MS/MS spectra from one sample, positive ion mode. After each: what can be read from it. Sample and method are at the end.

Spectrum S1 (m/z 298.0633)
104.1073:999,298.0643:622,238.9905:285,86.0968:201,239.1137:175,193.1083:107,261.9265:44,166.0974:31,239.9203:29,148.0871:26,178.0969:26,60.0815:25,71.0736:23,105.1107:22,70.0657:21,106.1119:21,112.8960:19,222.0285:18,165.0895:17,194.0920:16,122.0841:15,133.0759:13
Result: Precursor loses C3H9N to 238.9905. Low-mass fragments fit 86.0968 C5H12N+. Often a marker: 86.0968 (leucine or isoleucine immonium); isomers are possible. RT 15 s.

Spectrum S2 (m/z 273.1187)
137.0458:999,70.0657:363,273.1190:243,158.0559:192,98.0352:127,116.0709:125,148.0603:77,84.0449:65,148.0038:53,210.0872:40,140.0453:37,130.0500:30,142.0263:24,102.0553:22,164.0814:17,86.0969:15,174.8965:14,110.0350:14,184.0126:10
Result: Low-mass fragments fit 116.0709 C5H10NO2+, 84.0449 C4H6NO+, 70.0657 C4H8N+. Often a marker: 70.0657 (proline immonium); isomers are possible. RT 22 s.

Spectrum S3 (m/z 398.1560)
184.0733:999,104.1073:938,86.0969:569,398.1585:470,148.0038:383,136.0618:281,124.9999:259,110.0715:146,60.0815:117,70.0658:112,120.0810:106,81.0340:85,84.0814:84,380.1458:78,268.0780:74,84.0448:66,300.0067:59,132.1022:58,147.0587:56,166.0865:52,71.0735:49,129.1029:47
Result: Low-mass fragments fit 120.0810 C8H10N+, 110.0715 C5H8N3+, 104.1073 C5H14NO+, 86.0969 C5H12N+, 84.0814 C5H10N+, 84.0448 C4H6NO+, 81.0340 C5H5O+, 70.0658 C4H8N+, 60.0815 C3H10N+. Often a marker: 104.1073 (choline); isomers are possible. Candidate ion formulas, none certain: C18H20N7O4+, score 0.15. RT 29 s.

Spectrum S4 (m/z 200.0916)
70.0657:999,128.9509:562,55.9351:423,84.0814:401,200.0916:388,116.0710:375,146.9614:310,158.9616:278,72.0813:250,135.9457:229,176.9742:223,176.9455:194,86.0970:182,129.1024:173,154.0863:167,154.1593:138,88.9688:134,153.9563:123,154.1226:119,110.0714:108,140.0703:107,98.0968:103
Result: Composition C9H14NO4+; not identified further. RT 35 s.

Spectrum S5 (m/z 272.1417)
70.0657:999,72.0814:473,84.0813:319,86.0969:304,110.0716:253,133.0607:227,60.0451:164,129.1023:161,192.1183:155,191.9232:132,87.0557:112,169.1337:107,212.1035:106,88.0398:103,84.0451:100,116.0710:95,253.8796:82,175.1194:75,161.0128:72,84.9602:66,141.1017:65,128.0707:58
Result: Low-mass fragments fit 116.0710 C5H10NO2+, 88.0398 C3H6NO2+, 87.0557 C3H7N2O+, 86.0969 C5H12N+, 84.0813 C5H10N+, 84.0451 C4H6NO+, 72.0814 C4H10N+, 70.0657 C4H8N+, 60.0451 C2H6NO+. Often a marker: 86.0969 (leucine or isoleucine immonium), 84.0813 (lysine or pipecolate immonium), 70.0657 (proline immonium); isomers are possible. Candidate ion formulas, none certain: C12H22N3O2S+, score 0.31. RT 66 s.

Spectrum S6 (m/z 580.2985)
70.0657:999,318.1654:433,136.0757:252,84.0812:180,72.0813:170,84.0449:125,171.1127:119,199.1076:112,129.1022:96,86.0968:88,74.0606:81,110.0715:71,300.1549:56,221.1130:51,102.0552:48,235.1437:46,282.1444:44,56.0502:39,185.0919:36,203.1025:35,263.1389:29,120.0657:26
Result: Best ion formula, uncertain: C28H48NNaO8P+. The call may need more than this one scan. Estimated probability 0.55. RT 126 s.
Fragment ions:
- m/z 70.0657 C4H8N+
- m/z 72.0813 C4H10N+
- m/z 74.0606 C3H8NO+
- m/z 84.0449 C4H6NO+
- m/z 84.0812 C5H10N+
- m/z 86.0968 C5H12N+
- m/z 102.0552 C4H8NO2+
- m/z 136.0757 C8H10NO+

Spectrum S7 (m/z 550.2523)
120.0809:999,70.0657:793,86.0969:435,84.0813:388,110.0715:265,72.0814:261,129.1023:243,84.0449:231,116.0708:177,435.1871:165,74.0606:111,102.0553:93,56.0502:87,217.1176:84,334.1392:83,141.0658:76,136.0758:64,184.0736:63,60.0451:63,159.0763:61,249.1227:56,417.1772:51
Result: Low-mass fragments fit 159.0763 C6H11N2O3+, 141.0658 C6H9N2O2+, 120.0809 C8H10N+, 116.0708 C5H10NO2+, 102.0553 C4H8NO2+, 86.0969 C5H12N+, 84.0813 C5H10N+, 84.0449 C4H6NO+, 74.0606 C3H8NO+, 72.0814 C4H10N+, 70.0657 C4H8N+, 60.0451 C2H6NO+, 56.0502 C3H6N+. Often a marker: 120.0809 (phenylalanine immonium), 84.0813 (lysine or pipecolate immonium), 84.0449 (glutamate or glutamine fragment); isomers are possible. RT 133 s.

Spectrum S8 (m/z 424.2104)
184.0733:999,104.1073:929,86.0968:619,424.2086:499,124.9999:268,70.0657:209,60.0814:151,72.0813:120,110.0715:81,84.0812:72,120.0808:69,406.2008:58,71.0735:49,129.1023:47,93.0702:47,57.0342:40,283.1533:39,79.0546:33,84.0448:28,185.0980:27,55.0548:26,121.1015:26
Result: C18H35NO8P+; most likely C18H34NO8P as [M+H]+. No structure assigned. Estimated probability 0.88. RT 139 s.
Fragment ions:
- m/z 60.0814 C3H10N+
- m/z 70.0657 C4H8N+
- m/z 72.0813 C4H10N+
- m/z 84.0812 C5H10N+
- m/z 86.0968 C5H12N+
- m/z 93.0702 C7H9+
- m/z 104.1073 C5H14NO+
- m/z 120.0808 C8H10N+
- m/z 124.9999 C2H6O4P+
- m/z 184.0733 C5H15NO4P+
- m/z 406.2008 C18H33NO7P+ loss of H2O
- m/z 424.2086 C18H35NO8P+ precursor

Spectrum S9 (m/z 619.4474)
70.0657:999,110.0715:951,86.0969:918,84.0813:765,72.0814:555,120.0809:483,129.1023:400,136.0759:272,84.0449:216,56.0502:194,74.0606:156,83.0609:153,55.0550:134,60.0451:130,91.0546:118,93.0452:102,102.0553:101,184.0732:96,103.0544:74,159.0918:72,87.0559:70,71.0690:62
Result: Low-mass fragments fit 159.0918 C10H11N2+, 120.0809 C8H10N+, 110.0715 C5H8N3+, 103.0544 C8H7+, 102.0553 C4H8NO2+, 93.0452 C5H5N2+, 91.0546 C7H7+, 87.0559 C3H7N2O+, 86.0969 C5H12N+, 84.0813 C5H10N+, 84.0449 C4H6NO+, 83.0609 C4H7N2+, 74.0606 C3H8NO+, 72.0814 C4H10N+, 70.0657 C4H8N+, 60.0451 C2H6NO+, 56.0502 C3H6N+, 55.0550 C4H7+. Often a marker: 120.0809 (phenylalanine immonium), 110.0715 (histidine immonium), 84.0813 (lysine or pipecolate immonium); isomers are possible. RT 146 s.

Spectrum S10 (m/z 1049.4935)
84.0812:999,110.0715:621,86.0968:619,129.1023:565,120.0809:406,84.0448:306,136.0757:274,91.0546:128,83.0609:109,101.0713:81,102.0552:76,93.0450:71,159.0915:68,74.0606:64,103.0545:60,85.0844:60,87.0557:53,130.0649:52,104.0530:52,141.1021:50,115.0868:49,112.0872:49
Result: Low-mass fragments fit 159.0915 C10H11N2+, 130.0649 C9H8N+, 120.0809 C8H10N+, 110.0715 C5H8N3+, 103.0545 C8H7+, 102.0552 C4H8NO2+, 101.0713 C4H9N2O+, 93.0450 C5H5N2+, 91.0546 C7H7+, 87.0557 C3H7N2O+, 86.0968 C5H12N+, 84.0812 C5H10N+, 84.0448 C4H6NO+, 83.0609 C4H7N2+, 74.0606 C3H8NO+. Often a marker: 120.0809 (phenylalanine immonium), 110.0715 (histidine immonium), 86.0968 (leucine or isoleucine immonium); isomers are possible. RT 147 s.

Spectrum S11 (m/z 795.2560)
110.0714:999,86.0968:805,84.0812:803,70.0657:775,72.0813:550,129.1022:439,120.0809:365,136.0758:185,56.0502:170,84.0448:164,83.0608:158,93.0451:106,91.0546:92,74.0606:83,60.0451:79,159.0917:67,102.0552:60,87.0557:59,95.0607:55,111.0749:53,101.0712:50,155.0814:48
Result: Low-mass fragments fit 159.0917 C10H11N2+, 120.0809 C8H10N+, 110.0714 C5H8N3+, 102.0552 C4H8NO2+, 101.0712 C4H9N2O+, 95.0607 C5H7N2+, 93.0451 C5H5N2+, 91.0546 C7H7+, 87.0557 C3H7N2O+, 86.0968 C5H12N+, 84.0812 C5H10N+, 84.0448 C4H6NO+, 83.0608 C4H7N2+, 74.0606 C3H8NO+, 72.0813 C4H10N+, 70.0657 C4H8N+, 60.0451 C2H6NO+, 56.0502 C3H6N+. Often a marker: 120.0809 (phenylalanine immonium), 110.0714 (histidine immonium), 86.0968 (leucine or isoleucine immonium); isomers are possible. RT 147 s.

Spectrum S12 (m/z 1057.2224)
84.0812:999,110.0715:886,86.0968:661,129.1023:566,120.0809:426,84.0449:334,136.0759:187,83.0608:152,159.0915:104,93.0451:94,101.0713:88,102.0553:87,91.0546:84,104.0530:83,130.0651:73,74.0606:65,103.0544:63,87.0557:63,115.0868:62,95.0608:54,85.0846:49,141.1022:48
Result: Low-mass fragments fit 159.0915 C10H11N2+, 130.0651 C9H8N+, 120.0809 C8H10N+, 115.0868 C5H11N2O+, 110.0715 C5H8N3+, 103.0544 C8H7+, 102.0553 C4H8NO2+, 101.0713 C4H9N2O+, 95.0608 C5H7N2+, 93.0451 C5H5N2+, 91.0546 C7H7+, 87.0557 C3H7N2O+, 86.0968 C5H12N+, 84.0812 C5H10N+, 84.0449 C4H6NO+, 83.0608 C4H7N2+, 74.0606 C3H8NO+. Often a marker: 120.0809 (phenylalanine immonium), 110.0715 (histidine immonium), 86.0968 (leucine or isoleucine immonium); isomers are possible. RT 148 s.

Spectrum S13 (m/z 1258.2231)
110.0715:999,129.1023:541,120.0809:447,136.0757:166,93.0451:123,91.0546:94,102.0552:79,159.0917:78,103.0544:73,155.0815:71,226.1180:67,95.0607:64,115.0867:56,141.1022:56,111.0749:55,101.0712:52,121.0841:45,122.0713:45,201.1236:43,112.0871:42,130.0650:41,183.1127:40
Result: Low-mass fragments fit 159.0917 C10H11N2+, 120.0809 C8H10N+, 115.0867 C5H11N2O+, 110.0715 C5H8N3+, 103.0544 C8H7+, 102.0552 C4H8NO2+, 101.0712 C4H9N2O+, 95.0607 C5H7N2+, 93.0451 C5H5N2+, 91.0546 C7H7+. Often a marker: 120.0809 (phenylalanine immonium), 110.0715 (histidine immonium); isomers are possible. RT 148 s.

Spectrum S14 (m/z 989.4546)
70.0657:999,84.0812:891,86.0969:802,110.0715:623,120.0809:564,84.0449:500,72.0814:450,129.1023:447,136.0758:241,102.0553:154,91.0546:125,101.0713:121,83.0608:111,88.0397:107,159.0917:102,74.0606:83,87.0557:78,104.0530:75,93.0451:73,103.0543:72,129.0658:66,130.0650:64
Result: Low-mass fragments fit 159.0917 C10H11N2+, 130.0650 C9H8N+, 129.0658 C5H9N2O2+, 120.0809 C8H10N+, 110.0715 C5H8N3+, 103.0543 C8H7+, 102.0553 C4H8NO2+, 101.0713 C4H9N2O+, 93.0451 C5H5N2+, 91.0546 C7H7+, 88.0397 C3H6NO2+, 87.0557 C3H7N2O+, 86.0969 C5H12N+, 84.0812 C5H10N+, 84.0449 C4H6NO+, 83.0608 C4H7N2+, 74.0606 C3H8NO+, 72.0814 C4H10N+, 70.0657 C4H8N+. Often a marker: 120.0809 (phenylalanine immonium), 110.0715 (histidine immonium), 86.0969 (leucine or isoleucine immonium); isomers are possible. RT 149 s.

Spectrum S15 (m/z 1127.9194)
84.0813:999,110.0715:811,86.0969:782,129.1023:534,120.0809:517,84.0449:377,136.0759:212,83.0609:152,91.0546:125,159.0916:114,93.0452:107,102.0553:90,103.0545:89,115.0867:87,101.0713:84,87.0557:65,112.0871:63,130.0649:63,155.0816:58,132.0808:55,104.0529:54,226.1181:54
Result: Low-mass fragments fit 159.0916 C10H11N2+, 132.0808 C9H10N+, 130.0649 C9H8N+, 120.0809 C8H10N+, 115.0867 C5H11N2O+, 112.0871 C5H10N3+, 110.0715 C5H8N3+, 103.0545 C8H7+, 102.0553 C4H8NO2+, 101.0713 C4H9N2O+, 93.0452 C5H5N2+, 91.0546 C7H7+, 87.0557 C3H7N2O+, 86.0969 C5H12N+, 84.0813 C5H10N+, 84.0449 C4H6NO+, 83.0609 C4H7N2+. Often a marker: 120.0809 (phenylalanine immonium), 110.0715 (histidine immonium), 86.0969 (leucine or isoleucine immonium); isomers are possible. RT 149 s.

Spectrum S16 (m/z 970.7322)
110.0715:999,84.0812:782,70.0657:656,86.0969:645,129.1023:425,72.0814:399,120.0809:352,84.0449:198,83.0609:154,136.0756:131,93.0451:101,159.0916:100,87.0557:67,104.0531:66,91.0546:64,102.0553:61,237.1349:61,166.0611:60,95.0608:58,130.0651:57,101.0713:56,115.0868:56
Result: Low-mass fragments fit 159.0916 C10H11N2+, 130.0651 C9H8N+, 120.0809 C8H10N+, 115.0868 C5H11N2O+, 110.0715 C5H8N3+, 102.0553 C4H8NO2+, 101.0713 C4H9N2O+, 95.0608 C5H7N2+, 93.0451 C5H5N2+, 91.0546 C7H7+, 87.0557 C3H7N2O+, 86.0969 C5H12N+, 84.0812 C5H10N+, 84.0449 C4H6NO+, 83.0609 C4H7N2+, 72.0814 C4H10N+, 70.0657 C4H8N+. Often a marker: 120.0809 (phenylalanine immonium), 110.0715 (histidine immonium), 86.0969 (leucine or isoleucine immonium); isomers are possible. RT 150 s.

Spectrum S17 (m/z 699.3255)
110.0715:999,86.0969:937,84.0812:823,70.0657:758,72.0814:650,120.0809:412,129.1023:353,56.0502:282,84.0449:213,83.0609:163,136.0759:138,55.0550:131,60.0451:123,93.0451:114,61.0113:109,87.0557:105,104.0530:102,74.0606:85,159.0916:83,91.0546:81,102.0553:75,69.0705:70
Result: Low-mass fragments fit 159.0916 C10H11N2+, 120.0809 C8H10N+, 110.0715 C5H8N3+, 102.0553 C4H8NO2+, 93.0451 C5H5N2+, 91.0546 C7H7+, 87.0557 C3H7N2O+, 86.0969 C5H12N+, 84.0812 C5H10N+, 84.0449 C4H6NO+, 83.0609 C4H7N2+, 74.0606 C3H8NO+, 72.0814 C4H10N+, 70.0657 C4H8N+, 69.0705 C5H9+, 60.0451 C2H6NO+, 56.0502 C3H6N+, 55.0550 C4H7+. Often a marker: 120.0809 (phenylalanine immonium), 110.0715 (histidine immonium), 84.0812 (lysine or pipecolate immonium); isomers are possible. RT 150 s.

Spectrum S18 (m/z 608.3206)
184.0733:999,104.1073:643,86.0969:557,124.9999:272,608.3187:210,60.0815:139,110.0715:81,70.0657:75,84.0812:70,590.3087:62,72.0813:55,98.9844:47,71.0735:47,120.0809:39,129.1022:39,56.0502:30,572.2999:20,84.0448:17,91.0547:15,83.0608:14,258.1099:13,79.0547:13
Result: Low-mass fragments fit 110.0715 C5H8N3+, 104.1073 C5H14NO+, 86.0969 C5H12N+, 84.0812 C5H10N+, 72.0813 C4H10N+, 70.0657 C4H8N+, 60.0815 C3H10N+. Often a marker: 104.1073 (choline); isomers are possible. RT 150 s.

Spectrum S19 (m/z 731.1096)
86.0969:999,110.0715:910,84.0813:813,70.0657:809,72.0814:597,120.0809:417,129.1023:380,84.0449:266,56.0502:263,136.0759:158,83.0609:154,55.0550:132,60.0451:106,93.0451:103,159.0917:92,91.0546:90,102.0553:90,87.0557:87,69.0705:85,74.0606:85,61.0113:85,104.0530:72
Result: Low-mass fragments fit 159.0917 C10H11N2+, 120.0809 C8H10N+, 110.0715 C5H8N3+, 102.0553 C4H8NO2+, 93.0451 C5H5N2+, 91.0546 C7H7+, 87.0557 C3H7N2O+, 86.0969 C5H12N+, 84.0813 C5H10N+, 84.0449 C4H6NO+, 83.0609 C4H7N2+, 74.0606 C3H8NO+, 72.0814 C4H10N+, 70.0657 C4H8N+, 69.0705 C5H9+, 60.0451 C2H6NO+, 56.0502 C3H6N+, 55.0550 C4H7+. Often a marker: 120.0809 (phenylalanine immonium), 110.0715 (histidine immonium), 84.0813 (lysine or pipecolate immonium); isomers are possible. RT 152 s.

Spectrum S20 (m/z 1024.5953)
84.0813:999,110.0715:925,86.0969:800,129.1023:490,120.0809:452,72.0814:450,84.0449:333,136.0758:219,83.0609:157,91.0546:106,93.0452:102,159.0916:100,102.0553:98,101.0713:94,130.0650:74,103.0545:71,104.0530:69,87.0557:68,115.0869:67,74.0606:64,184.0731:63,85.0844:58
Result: Low-mass fragments fit 159.0916 C10H11N2+, 130.0650 C9H8N+, 120.0809 C8H10N+, 115.0869 C5H11N2O+, 110.0715 C5H8N3+, 103.0545 C8H7+, 102.0553 C4H8NO2+, 101.0713 C4H9N2O+, 93.0452 C5H5N2+, 91.0546 C7H7+, 87.0557 C3H7N2O+, 86.0969 C5H12N+, 84.0813 C5H10N+, 84.0449 C4H6NO+, 83.0609 C4H7N2+, 74.0606 C3H8NO+, 72.0814 C4H10N+. Often a marker: 120.0809 (phenylalanine immonium), 110.0715 (histidine immonium), 84.0813 (lysine or pipecolate immonium); isomers are possible. RT 154 s.

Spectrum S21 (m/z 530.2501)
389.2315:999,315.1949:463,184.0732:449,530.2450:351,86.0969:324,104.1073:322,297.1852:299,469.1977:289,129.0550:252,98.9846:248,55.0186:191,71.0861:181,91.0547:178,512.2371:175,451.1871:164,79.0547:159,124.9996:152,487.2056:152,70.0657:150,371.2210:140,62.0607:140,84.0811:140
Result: Best ion formula, uncertain: C25H41NO9P+. This ion alone may not settle the call. Estimated probability 0.58. RT 156 s.
Fragment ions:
- m/z 55.0186 C3H3O+
- m/z 62.0607 C2H8NO+
- m/z 70.0657 C4H8N+
- m/z 71.0861 C5H11+
- m/z 79.0547 C6H7+
- m/z 84.0811 C5H10N+
- m/z 86.0969 C5H12N+
- m/z 91.0547 C7H7+
- m/z 98.9846 H4O4P+
- m/z 104.1073 C5H14NO+
- m/z 124.9996 C2H6O4P+
- m/z 129.0550 C6H9O3+
- m/z 184.0732 C5H15NO4P+
- m/z 297.1852 C20H25O2+
- m/z 451.1871 C23H32O7P+ loss of C2H9NO2
- m/z 469.1977 C23H34O8P+ loss of C2H7NO

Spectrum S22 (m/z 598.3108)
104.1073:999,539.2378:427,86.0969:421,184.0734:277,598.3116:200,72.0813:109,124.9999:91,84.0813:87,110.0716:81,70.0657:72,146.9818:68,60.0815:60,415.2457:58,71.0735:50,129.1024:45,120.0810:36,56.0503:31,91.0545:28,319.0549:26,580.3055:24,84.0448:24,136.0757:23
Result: Best ion formula, uncertain: C28H50NNaO9P+. Class: Glycerophospholipids. Estimated probability 0.59. RT 161 s.
Fragment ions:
- m/z 60.0815 C3H10N+
- m/z 70.0657 C4H8N+
- m/z 72.0813 C4H10N+
- m/z 84.0813 C5H10N+
- m/z 86.0969 C5H12N+
- m/z 104.1073 C5H14NO+
- m/z 146.9818 C2H5NaO4P+
- m/z 539.2378 C25H41NaO9P+ loss of C3H9N
- m/z 598.3116 C28H50NNaO9P+ precursor

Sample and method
Species: Golden Syrian hamster
MS platform: Q Exactive Plus
Treatment: no antibiotics
Method: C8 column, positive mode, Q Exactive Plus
Material: spleen
Health: infected with Leishmania donovani
Project: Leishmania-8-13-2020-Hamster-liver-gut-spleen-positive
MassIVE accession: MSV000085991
